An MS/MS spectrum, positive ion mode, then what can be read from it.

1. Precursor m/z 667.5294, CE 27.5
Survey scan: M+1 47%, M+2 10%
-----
(57.0703, 19) [C4H9+];
(69.0701, 8) [C5H9+];
(83.0858, 9) [C6H11+];
(84.0912, 7);
(91.9498, 24);
(97.1018, 13) [C7H13+];
(447.8831, 8);
(530.7108, 8);
(667.5278, 100) [C41H72NaO5+ precursor]
-----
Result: Tentative composition C41H72NaO5+. This ion alone may not settle the call. Confidence 0.86. RT = 14.1 min

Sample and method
Organism: Mus musculus
MS platform: Thermo Q Exactive Orbitrap
Sample metadata: treatment: vehicle; medium: high-fat diet; material: blood plasma; chromatography: Reversed phase; Thermo Acclaim C30 (150 x 2.1mm,3um); sample source: Plasma
Data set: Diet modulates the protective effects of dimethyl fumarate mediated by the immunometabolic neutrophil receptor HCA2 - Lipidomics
